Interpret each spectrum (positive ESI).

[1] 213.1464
213.1495   100 [precursor]
195.1386   70 [C12H19O2+ (H2O lost)]
149.1330   27 [C11H17+ (CH2O2 + H2O lost)]
167.1461   23
177.1261   15
135.1169   12 [C10H15+ (C2H6O3 lost)]
159.1198   11
133.1022   10 [C10H13+ (C2H8O3 lost)]
99.0794   8 [C6H11O+]
175.0882   8
79.0569   8
166.0846   7
81.0699   6 [C6H9+]
153.0810   6
195.0955   6
71.0864   5 [C5H11+]
93.0716   5 [C7H9+]
95.0854   5 [C7H11+]
167.0523   5
167.1198   5
184.1043   4
121.1028   3
Annotation: Likely formula C12H20O3 ([M+H]+, ion C12H21O3+). RT = 15.9 min.
Candidates, with the chance of each: Dodecanedioic acid, O=C(O)CCCCCCCCCCC(=O)O as [M+H-H2O]+ (0.17); oxacyclotridecane-2,9-dione, O=C1CCCCCCC(=O)OCCCC1 as [M+H]+ (0.05); not listed (0.78)

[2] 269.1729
149.1339   100 [C11H17+]
177.1294   87 [C12H17O+ (C3H8O3 lost)]
159.1165   76 [C12H15+]
135.1160   73 [C10H15+]
205.0986   49
251.1347   49
207.1759   44 [C14H23O+ (CH2O3 lost)]
223.0686   40
195.1369   38 [C12H19O2+ (C3H6O2 lost)]
81.0746   37
121.1010   26 [C9H13+]
223.1821   26
93.0693   26 [C7H9+]
251.1994   24
107.0852   22 [C8H11+]
83.0861   21 [C6H11+]
67.0535   21 [C5H7+]
179.1442   20 [C12H19O+ (C3H6O3 lost)]
95.0877   19
251.1184   18
251.1743   18
223.0949   17
Annotation: Tentative composition C15H25O4+. RT = 15.9 min

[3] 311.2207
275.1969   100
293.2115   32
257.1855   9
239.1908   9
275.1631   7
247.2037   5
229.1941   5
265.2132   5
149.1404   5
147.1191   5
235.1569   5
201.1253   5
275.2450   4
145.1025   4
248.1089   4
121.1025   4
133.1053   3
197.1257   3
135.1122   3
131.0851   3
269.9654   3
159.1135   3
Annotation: Likely formula C18H30O4 ([M+H]+, ion C18H31O4+). RT = 16.0 min

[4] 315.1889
212.1998   100 [C13H26NO+]
132.1012   34 [C6H14NO2+]
202.1097   20 [C9H16NO4+]
86.0972   12 [C5H12N+]
315.1912   11 [precursor]
287.1487   10
156.0991   5
297.1706   5
191.1092   4
297.1942   4
Annotation: Tentative composition C15H27N2O5+. A better scan would help confirm this. RT = 16.0 min

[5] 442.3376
425.3157   100 [C21H45O8+ (NH3 lost)]
117.0930   43 [C6H13O2+]
233.1790   36
175.1316   31
59.0521   21
342.2253   19
291.2130   15
355.2726   15
175.1416   14
284.1900   13
251.1881   12 [C12H27O5+]
309.2212   7
316.1522   6
424.3126   6
424.2370   6
367.2620   5
355.2499   5
424.2704   4
300.1263   4
143.0986   3
247.1765   3
202.1058   3
Annotation: The ion is C21H48NO8+. Class: Organooxygen compounds. A better scan would help confirm this. RT = 16.1 min

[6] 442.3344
425.3102   100 [C21H45O8+ (NH3 lost)]
175.1346   93 [C9H19O3+]
117.0911   82 [C6H13O2+]
59.0519   41
233.1780   38
316.1662   22
251.1965   16
341.2589   15
115.0728   15
202.1149   15
425.2847   13
424.3057   13
355.2612   12
193.1422   9 [C9H21O4+]
431.8441   9
291.2197   7
425.3445   7
251.1819   3
Annotation: The ion is C21H48NO8+. Class: Organooxygen compounds. A better scan would help confirm this. RT = 16.1 min

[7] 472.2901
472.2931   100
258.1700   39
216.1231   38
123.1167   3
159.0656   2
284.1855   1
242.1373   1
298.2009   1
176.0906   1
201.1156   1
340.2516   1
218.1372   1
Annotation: Tentative formulas, best first: C24H42NO8+ (score 0.28, explains 100%). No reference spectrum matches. RT = 16.1 min

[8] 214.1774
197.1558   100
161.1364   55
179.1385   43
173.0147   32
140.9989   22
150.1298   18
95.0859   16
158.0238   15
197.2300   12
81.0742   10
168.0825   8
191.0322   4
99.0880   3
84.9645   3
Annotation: The ion is C12H24NO2+. A better scan would help confirm this. RT = 16.3 min

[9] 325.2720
289.2559   100 [C20H33O+ (2 H2O lost)]
271.2402   30 [C20H31+ (3 H2O lost)]
307.2479   29
123.1164   28 [C9H15+]
133.1025   12 [C10H13+]
201.1666   10
159.1147   9
179.1461   9
93.0677   8
121.1044   8
135.1135   8
289.1853   8
163.1441   7
109.0997   7
279.2070   6
246.1519   6
149.1375   6
95.0858   5 [C7H11+]
147.1221   5
175.1485   5 [C13H19+]
307.1841   5
215.1792   5
Annotation: Tentative composition C20H37O3+. A better scan would help confirm this. RT = 16.3 min

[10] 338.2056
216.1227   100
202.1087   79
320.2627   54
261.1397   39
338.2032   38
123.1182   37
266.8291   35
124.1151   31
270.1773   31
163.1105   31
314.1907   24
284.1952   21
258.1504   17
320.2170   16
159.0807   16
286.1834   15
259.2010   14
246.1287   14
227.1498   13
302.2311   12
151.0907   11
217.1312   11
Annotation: Neutral losses: HCl to 302.2311. Fragments with one fitting formula: 123.1182 C9H15+. No confident formula. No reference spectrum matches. RT = 16.4 min

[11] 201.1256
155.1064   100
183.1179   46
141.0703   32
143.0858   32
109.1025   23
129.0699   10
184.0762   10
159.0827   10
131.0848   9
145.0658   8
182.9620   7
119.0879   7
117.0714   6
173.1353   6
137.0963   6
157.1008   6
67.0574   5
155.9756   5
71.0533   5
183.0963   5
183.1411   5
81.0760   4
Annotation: Neutral losses: H2O to 183.1179. Fragments with one fitting formula: 109.1025 C8H13+. No confident formula. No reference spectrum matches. RT = 16.4 min

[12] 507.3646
489.3606   100 [C30H49O5+ (H2O lost)]
471.3484   79 [C30H47O4+ (2 H2O lost)]
277.2166   57 [C18H29O2+]
453.3370   47 [C30H45O3+ (3 H2O lost)]
295.2279   35 [C18H31O3+]
353.2180   29
435.3233   22 [C30H43O2+ (H8O4 lost)]
373.2770   21 [C24H37O3+]
507.3585   17
355.2608   17
317.2478   14 [C21H33O2+]
339.2324   13
375.2517   13 [C23H35O4+]
393.2638   13 [C23H37O5+]
343.2749   12
335.1981   11
259.2148   11
325.2462   10
185.1391   9
179.1476   9
195.1373   8 [C12H19O2+]
321.2428   8 [C20H33O3+]
Annotation: Tentative composition C30H51O6+. RT = 16.4 min

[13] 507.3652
489.3588   100 [C30H49O5+ (H2O lost)]
471.3511   81 [C30H47O4+ (2 H2O lost)]
277.2165   62 [C18H29O2+]
453.3362   41 [C30H45O3+ (3 H2O lost)]
295.2296   40 [C18H31O3+]
507.3658   24 [precursor]
375.2517   24 [C23H35O4+]
353.2195   18
435.3219   17
355.2657   15
303.2274   12
373.2697   12
357.2497   12
461.3671   10 [C29H49O4+ (CH2O2 lost)]
443.3481   8
389.2703   8 [C24H37O4+]
339.2316   8
171.1030   8 [C9H15O3+]
337.2525   7
393.2654   7 [C23H37O5+]
301.2522   6 [C21H33O+]
293.2093   6 [C18H29O3+]
Annotation: Tentative composition C30H51O6+. RT = 16.4 min

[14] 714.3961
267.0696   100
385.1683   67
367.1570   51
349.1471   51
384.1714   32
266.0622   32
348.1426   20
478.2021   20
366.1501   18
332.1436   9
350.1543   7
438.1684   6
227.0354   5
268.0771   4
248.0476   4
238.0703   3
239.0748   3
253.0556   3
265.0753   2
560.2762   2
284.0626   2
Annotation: Tentative formulas, best first: C43H56NO8+ (score 0.09, explains 100%). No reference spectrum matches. RT = 16.4 min

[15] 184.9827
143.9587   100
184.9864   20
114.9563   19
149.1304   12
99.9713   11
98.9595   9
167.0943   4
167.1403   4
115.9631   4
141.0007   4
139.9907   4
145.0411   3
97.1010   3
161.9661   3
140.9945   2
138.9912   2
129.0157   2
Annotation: Reads as inorganic or metal-containing ion. RT = 16.6 min

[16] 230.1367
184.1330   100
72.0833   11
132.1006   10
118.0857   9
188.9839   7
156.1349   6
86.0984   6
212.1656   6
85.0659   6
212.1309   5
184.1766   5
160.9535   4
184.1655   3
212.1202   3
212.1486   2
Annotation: Neutral losses: CH2O2 to 184.1330. Tentative formulas, best first: C11H20NO4+ (score 0.83, explains 48%). The first would be C11H19NO4 as [M+H]+. Assuming C11H20NO4+: assigned ions: 212.1309 C11H18NO3+, 184.1330 C10H18NO2+, 118.0857 C5H12NO2+, 86.0984 C5H12N+, 85.0659 C5H9O+. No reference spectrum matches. RT = 16.6 min

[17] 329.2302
293.2104   100 [C18H29O3+ (2 H2O lost)]
195.1394   70 [C12H19O2+]
311.1884   59
275.2010   37 [C18H27O2+ (3 H2O lost)]
255.1575   20 [C14H23O4+ (C4H10O lost)]
189.1336   15
133.1015   9 [C10H13+]
284.1997   8
283.1945   8 [C16H27O4+ (C2H6O lost)]
276.2151   8
271.1561   8 [C14H23O5+ (C4H10 lost)]
247.2104   8
316.0571   8
257.2035   7
123.1177   7 [C9H15+]
237.1478   7
185.1062   6
179.1029   6
177.1234   5
185.1231   5
151.1557   5
149.1317   5 [C11H17+]
Annotation: The ion is C18H33O5+. RT = 16.6 min.
Candidates, with the chance of each: Phloionic acid, O=C(O)CCCCCCCC(O)C(O)CCCCCCCC(=O)O as [M+H-H2O]+ (0.20); O=C(O)CCCCCCCC1OC1CCCCCCCC(=O)O as [M+H]+ (0.04); not listed (0.76)

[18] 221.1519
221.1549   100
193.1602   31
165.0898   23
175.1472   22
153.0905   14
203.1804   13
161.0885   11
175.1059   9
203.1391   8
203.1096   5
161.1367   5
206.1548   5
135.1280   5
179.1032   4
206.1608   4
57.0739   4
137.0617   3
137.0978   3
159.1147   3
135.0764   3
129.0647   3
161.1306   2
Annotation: The ion is C14H21O2+. A better scan would help confirm this. RT = 16.6 min

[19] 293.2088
293.2104   100 [precursor]
275.2042   83 [C18H27O2+ (H2O lost)]
165.1353   25
151.1108   21 [C10H15O+]
177.1298   9 [C12H17O+]
148.0746   9
147.1173   9 [C11H15+]
187.1221   8
257.1983   8
131.0873   7 [C10H11+]
173.1288   7
247.2029   6
159.1164   4 [C12H15+]
149.0975   4 [C10H13O+]
123.1167   4 [C9H15+]
119.0936   4
181.1330   4
175.1502   3 [C13H19+]
149.1349   3
131.0428   3
275.2488   3
247.0448   3
Annotation: Likely formula C18H28O3 ([M+H]+, ion C18H29O3+). RT = 16.6 min

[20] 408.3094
354.2794   100 [C24H36NO+ (3 H2O lost)]
337.2550   45 [C24H33O+ (H9NO3 lost)]
372.2923   22 [C24H38NO2+ (2 H2O lost)]
319.2418   17 [C24H31+ (H11NO4 lost)]
227.1453   4
390.3046   4
209.1314   3
213.1655   3
408.3046   2
355.2618   2
227.1808   2
Annotation: Tentatively CC(CCC(N)=O)C1CCC2C3C(O)CC4CC(O)CCC4(C)C3CC(O)C12C (C24H41NO4, [M+H]+). Class: Steroids and steroid derivatives. RT = 16.6 min.
Candidates for C24H41NO4 [M+H]+, with the chance of each: CC(CCC(N)=O)C1CCC2C3C(O)CC4CC(O)CCC4(C)C3CC(O)C12C (0.56); CC(CCC(=O)O)C1CCC2C3C(O)CC4CC(N)CCC4(C)C3CC(O)C12C (0.06); not listed (0.38)

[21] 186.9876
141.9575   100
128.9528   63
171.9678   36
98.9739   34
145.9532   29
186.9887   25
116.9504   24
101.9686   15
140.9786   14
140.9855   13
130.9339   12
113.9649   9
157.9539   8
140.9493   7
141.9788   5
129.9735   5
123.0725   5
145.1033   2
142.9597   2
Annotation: Reads as inorganic or metal-containing ion. RT = 16.7 min

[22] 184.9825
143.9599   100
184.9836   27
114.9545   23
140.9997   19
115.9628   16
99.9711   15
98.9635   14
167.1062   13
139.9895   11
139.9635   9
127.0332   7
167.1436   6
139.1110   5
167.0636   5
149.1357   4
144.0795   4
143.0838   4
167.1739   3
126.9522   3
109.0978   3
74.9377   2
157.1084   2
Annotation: Reads as inorganic or metal-containing ion. RT = 16.7 min

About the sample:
Mass spectrometer: TripleTOF 5600
Study design: Aspergillus sydowii was grown at optimal (1 M) and saturated (5.13 M) NaCl to study the metabolome under hypersaline stress. Culture supernatants were compared with their matching salt media controls without the fungus.
Treatment: 1 M NaCl (optimal)
Run type: medium control
Method: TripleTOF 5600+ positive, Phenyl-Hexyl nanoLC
Material: culture medium
Data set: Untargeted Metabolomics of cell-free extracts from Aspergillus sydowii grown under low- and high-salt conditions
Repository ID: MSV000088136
